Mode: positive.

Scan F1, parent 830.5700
strong (>30%): 86.097 [C5H12N+] 146.982 [C2H5NaO4P+]
medium (5-30%): 60.897 81.070 [C6H9+] 84.972 95.086 [C7H11+] 184.074 190.175 349.028 356.679 647.501
weak (<5%): 78.896
What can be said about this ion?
Likely formula C46H82NO8P ([M+Na]+, ion C46H82NNaO8P+). Likely class: Glycerophospholipids. Eluted at 13.7 min.

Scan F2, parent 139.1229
strong (>30%): 139.123 [C8H15N2+ (precursor)]
medium (5-30%): 74.097 [C4H12N+ (C4H3N lost)] 97.076 [C5H9N2+ (C3H6 lost)] 98.096 [C6H12N+ (C2H3N lost)] 111.092 [C6H11N2+ (C2H4 lost)] 116.972 121.076
weak (<5%): 55.055 [C4H7+ (C4H8N2 lost)] 56.050 [C3H6N+ (C5H9N lost)] 56.943 57.045 [C2H5N2+ (C6H10 lost)] 57.935 58.066 [C3H8N+ (C5H7N lost)] 59.061 [C2H7N2+ (C6H8 lost)] 70.065 [C4H8N+ (C4H7N lost)] 72.937 80.050 [C5H6N+ (C3H9N lost)] 81.070 [C6H9+ (C2H6N2 lost)] 82.065 [C5H8N+ (C3H7N lost)] 83.060 [C4H7N2+ (C4H8 lost)] 84.081 [C5H10N+ (C3H5N lost)] 90.948 95.060 [C5H7N2+ (C3H8 lost)] 96.068 96.081 [C6H10N+ (C2H5N lost)] 98.060 98.071 98.961 99.092 [C5H11N2+ (C3H4 lost)] 110.084 113.964 114.089 122.071 122.096 [C8H12N+ (NH3 lost)] 124.099
Identity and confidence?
Tentative composition C8H15N2+. The call may need more than this one scan. Eluted at 13.8 min.

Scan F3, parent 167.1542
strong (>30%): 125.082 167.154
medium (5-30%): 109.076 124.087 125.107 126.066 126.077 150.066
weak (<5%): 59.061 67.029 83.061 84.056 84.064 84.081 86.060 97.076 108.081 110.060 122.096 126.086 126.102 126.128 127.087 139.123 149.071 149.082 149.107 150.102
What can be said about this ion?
Ion formula C10H19N2+; adduct and structure open. Another ion of the same compound would help confirm this. Eluted at 13.8 min.

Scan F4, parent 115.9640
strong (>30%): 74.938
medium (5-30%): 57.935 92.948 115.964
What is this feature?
Reads as inorganic or metal-containing ion. Eluted at 13.9 min.

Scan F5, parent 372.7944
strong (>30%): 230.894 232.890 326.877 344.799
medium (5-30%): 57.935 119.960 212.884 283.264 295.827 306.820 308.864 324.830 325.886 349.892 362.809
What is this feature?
Reads as inorganic or metal-containing ion. Eluted at 13.9 min.

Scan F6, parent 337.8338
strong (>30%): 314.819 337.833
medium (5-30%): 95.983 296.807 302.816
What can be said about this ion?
Reads as inorganic or metal-containing ion. Eluted at 14.7 min.

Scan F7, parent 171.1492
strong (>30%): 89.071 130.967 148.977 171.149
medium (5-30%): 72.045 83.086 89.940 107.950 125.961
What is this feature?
Tentative composition C9H19N2O+. Much of the strong signal is not assigned to this ion. Eluted at 15.7 min.

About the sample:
Mass spectrometer: Q Exactive
Sample metadata: run type: blank
Title: ABX 3D Mouse Plates 22-28
